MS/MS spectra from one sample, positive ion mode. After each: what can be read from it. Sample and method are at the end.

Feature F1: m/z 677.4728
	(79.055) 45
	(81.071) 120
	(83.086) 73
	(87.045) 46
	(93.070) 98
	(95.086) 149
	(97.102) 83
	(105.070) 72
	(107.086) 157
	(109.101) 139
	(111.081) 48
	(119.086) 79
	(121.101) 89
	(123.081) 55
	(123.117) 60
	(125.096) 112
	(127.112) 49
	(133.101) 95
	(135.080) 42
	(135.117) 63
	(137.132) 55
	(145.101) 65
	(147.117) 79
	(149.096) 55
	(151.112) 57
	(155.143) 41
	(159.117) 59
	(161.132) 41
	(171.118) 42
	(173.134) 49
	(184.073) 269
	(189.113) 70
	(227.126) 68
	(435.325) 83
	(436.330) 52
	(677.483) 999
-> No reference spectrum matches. No formula scored well. Small ions: 171.118 C13H15+, 161.132 C12H17+, 159.117 C12H15+, 147.117 C11H15+, 145.101 C11H13+, 137.132 C10H17+, 135.117 C10H15+, 123.117 C9H15+, 119.086 C9H11+, 111.081 C7H11O+, 109.101 C8H13+, 107.086 C8H11+, 105.070 C8H9+, 97.102 C7H13+, 95.086 C7H11+, 93.070 C7H9+, 87.045 C4H7O2+, 83.086 C6H11+, 81.071 C6H9+, 79.055 C6H7+. tR 5.6 min.

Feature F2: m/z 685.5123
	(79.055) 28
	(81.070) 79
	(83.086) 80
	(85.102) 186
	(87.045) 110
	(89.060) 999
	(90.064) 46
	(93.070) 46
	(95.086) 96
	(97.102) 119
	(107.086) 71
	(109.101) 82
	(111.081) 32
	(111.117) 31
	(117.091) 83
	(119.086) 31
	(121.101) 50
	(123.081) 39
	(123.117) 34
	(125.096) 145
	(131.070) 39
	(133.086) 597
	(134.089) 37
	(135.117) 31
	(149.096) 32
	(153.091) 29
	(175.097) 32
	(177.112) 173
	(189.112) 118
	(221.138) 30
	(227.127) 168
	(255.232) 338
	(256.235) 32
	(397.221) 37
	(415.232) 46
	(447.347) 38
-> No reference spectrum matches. No formula scored well. Small ions: 109.101 C8H13+, 107.086 C8H11+, 97.102 C7H13+, 95.086 C7H11+, 89.060 C4H9O2+, 87.045 C4H7O2+, 85.102 C6H13+, 83.086 C6H11+, 81.070 C6H9+. Often a marker: 89.060 (polyethylene glycol unit); isomers are possible. tR 5.6 min.

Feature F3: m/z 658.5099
	(83.086) 27
	(85.102) 202 = C6H13+
	(87.045) 79 = C4H7O2+
	(89.060) 999 = C4H9O2+
	(90.063) 44
	(97.102) 36
	(99.117) 38
	(111.117) 24
	(113.133) 30
	(117.091) 80 = C6H13O2+
	(127.148) 21
	(131.070) 37
	(133.086) 646
	(134.089) 49
	(161.117) 22
	(175.096) 21
	(177.112) 212 = C8H17O4+
	(178.115) 23
	(183.211) 46 = C13H27+
	(221.138) 46 = C10H21O5+
	(271.263) 39
	(315.289) 33
	(459.279) 33
	(641.483) 44 = C33H69O11+
	(642.487) 25
	(658.512) 34 = C33H72NO11+ precursor
-> [M+NH4]+ of C33H68O11; a weak lead is C13-Alcohol-10-ethoxylate, CCCCCCCCCCCCCOCCOCCOCCOCCOCCOCCOCCOCCOCCOCCO or something close to it. Class: Organooxygen compounds. Estimated probability 0.52. tR 5.6 min.
Ranked candidates for C33H68O11 [M+NH4]+: C13-Alcohol-10-ethoxylate, CCCCCCCCCCCCCOCCOCCOCCOCCOCCOCCOCCOCCOCCOCCO: 0.41; CC(C)CCCCCCCCCCOCCOCCOCCOCCOCCOCCOCCOCCOCCOCCO: 0.05; other: 0.54

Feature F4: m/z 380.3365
	(81.070) 31
	(83.086) 22
	(85.102) 177 = C6H13+
	(89.060) 999
	(90.063) 52
	(95.086) 29
	(97.102) 37
	(99.117) 25
	(107.071) 69 = C4H11O3+
	(133.086) 415
	(134.089) 38
	(151.096) 62 = C6H15O4+
	(177.112) 95
	(195.123) 352 = C8H19O5+
	(196.126) 41
	(257.247) 29
	(363.310) 354 = C20H43O5+
	(364.314) 106
	(380.331) 36
-> Likely 3,6,9,12-Tetraoxatetracosan-1-ol, CCCCCCCCCCCCOCCOCCOCCOCCO or a close isomer (C20H42O5, [M+NH4]+). Class: Organooxygen compounds. Estimated probability 0.82. tR 5.6 min.
Ranked candidates for C20H42O5 [M+NH4]+: 3,6,9,12-Tetraoxatetracosan-1-ol, CCCCCCCCCCCCOCCOCCOCCOCCO: 0.82; 2-[2-[2-[2-(3-methylundecoxy)ethoxy]ethoxy]ethoxy]ethanol, CCCCCCCCC(C)CCOCCOCCOCCOCCO: 0.06; other: 0.12

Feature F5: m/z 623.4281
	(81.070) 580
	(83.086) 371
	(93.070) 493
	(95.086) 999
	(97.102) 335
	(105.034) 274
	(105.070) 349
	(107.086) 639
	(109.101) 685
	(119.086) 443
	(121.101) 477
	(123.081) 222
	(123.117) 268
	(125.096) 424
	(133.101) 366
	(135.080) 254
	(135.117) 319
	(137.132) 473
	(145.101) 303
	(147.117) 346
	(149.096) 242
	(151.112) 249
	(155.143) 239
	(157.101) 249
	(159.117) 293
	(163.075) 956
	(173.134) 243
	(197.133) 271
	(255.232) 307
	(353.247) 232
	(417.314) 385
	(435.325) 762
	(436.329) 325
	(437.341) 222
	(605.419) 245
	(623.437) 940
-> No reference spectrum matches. Formula candidates: C39H59O6+ (96% of fragment height); C37H60NaO6+ (100% of fragment height). Top candidate: [M+H]+ of C39H58O6. If C39H59O6+: main product ions: 605.419 C39H57O5+, 437.341 C30H45O2+, 435.325 C30H43O2+, 417.314 C30H41O+, 353.247 C24H33O2+, 255.232 C16H31O2+, 197.133 C15H17+, 163.075 C10H11O2+, 159.117 C12H15+, 157.101 C12H13+, 155.143 C10H19O+, 151.112 C10H15O+, 147.117 C11H15+, 145.101 C11H13+, 137.132 C10H17+, 135.117 C10H15+, 123.117 C9H15+, 119.086 C9H11+, 109.101 C8H13+, 107.086 C8H11+, 105.070 C8H9+, 105.034 C7H5O+, 97.102 C7H13+, 95.086 C7H11+, 93.070 C7H9+, 83.086 C6H11+, 81.070 C6H9+. Mass differences fit H2O to 605.419. tR 5.6 min.

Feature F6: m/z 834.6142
	(83.086) 29
	(85.102) 193 = C6H13+
	(87.045) 163 = C4H7O2+
	(89.060) 999 = C4H9O2+
	(90.063) 41
	(97.102) 38
	(99.117) 25
	(111.117) 27
	(117.091) 116 = C6H13O2+
	(131.070) 42 = C6H11O3+
	(133.086) 598
	(134.089) 42
	(161.117) 26
	(175.097) 32
	(177.112) 189 = C8H17O4+
	(183.210) 38
	(184.073) 50
	(221.138) 31
	(271.263) 30
	(315.289) 30
	(447.346) 29
	(834.623) 33 = C41H88NO15+ precursor
-> [M+NH4]+ of C41H84O15; a weak lead is CCCCCCCCCCCCCOCCOCCOCCOCCOCCOCCOCCOCCOCCOCCOCCOCCOCCOCCO or something close to it. Class: Organooxygen compounds. Estimated probability 0.51. tR 5.6 min.
Ranked candidates for C41H84O15 [M+NH4]+: CCCCCCCCCCCCCOCCOCCOCCOCCOCCOCCOCCOCCOCCOCCOCCOCCOCCOCCO: 0.37; CC(C)CCCCCCCCCCOCCOCCOCCOCCOCCOCCOCCOCCOCCOCCOCCOCCOCCOCCO: 0.05; other: 0.58

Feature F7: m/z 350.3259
	(85.102) 315 = C6H13+
	(86.105) 22
	(89.060) 891
	(90.063) 45
	(99.117) 34
	(107.071) 55 = C4H11O3+
	(113.133) 23
	(133.086) 251
	(151.096) 999 = C6H15O4+
	(152.100) 81
	(333.300) 186 = C19H41O4+
	(334.303) 49
-> [M+NH4]+ of C19H40O4; a weak lead is 2-[2-(2-tridecoxyethoxy)ethoxy]ethanol, CCCCCCCCCCCCCOCCOCCOCCO or something close to it. Class: Organooxygen compounds. Estimated probability 0.56. tR 5.6 min.
Ranked candidates for C19H40O4 [M+NH4]+: 2-[2-(2-tridecoxyethoxy)ethoxy]ethanol, CCCCCCCCCCCCCOCCOCCOCCO: 0.56; 2-[2-[2-(11-methyldodecoxy)ethoxy]ethoxy]ethanol, CC(C)CCCCCCCCCCOCCOCCOCCO: 0.07; other: 0.37

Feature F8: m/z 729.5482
	(79.055) 62 = C6H7+
	(81.070) 132 = C6H9+
	(83.086) 114 = C6H11+
	(85.102) 194 = C6H13+
	(87.045) 142 = C4H7O2+
	(89.060) 999 = C4H9O2+
	(93.070) 80 = C7H9+
	(95.050) 54 = C6H7O+
	(95.086) 165 = C7H11+
	(97.102) 214 = C7H13+
	(107.086) 123 = C8H11+
	(109.101) 116 = C8H13+
	(111.081) 44 = C7H11O+
	(117.091) 88 = C6H13O2+
	(119.086) 53 = C9H11+
	(121.101) 71
	(123.081) 50
	(123.117) 50 = C9H15+
	(125.096) 252
	(131.070) 44 = C6H11O3+
	(133.086) 556
	(135.080) 57
	(135.117) 44 = C10H15+
	(145.103) 47
	(151.112) 45 = C10H15O+
	(153.091) 49
	(177.112) 153 = C8H17O4+
	(189.112) 166 = C9H17O4+
	(227.127) 363 = C12H19O4+
	(245.138) 62 = C12H21O5+
	(255.232) 355 = C16H31O2+
	(397.221) 74 = C21H33O7+
	(415.233) 90
	(447.347) 43
	(507.368) 114
	(677.463) 80
-> Best ion formula, uncertain: C36H77N2O12+. Another ion of the same compound would help confirm this. Estimated probability 0.54. tR 5.6 min.

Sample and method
Listed for the study as a whole: Homo sapiens, environmental samples
Instrument: Orbitrap (Q-Exactive)
Preparation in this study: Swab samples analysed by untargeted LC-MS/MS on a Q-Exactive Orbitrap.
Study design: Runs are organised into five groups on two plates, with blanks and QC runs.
Material: swab
MassIVE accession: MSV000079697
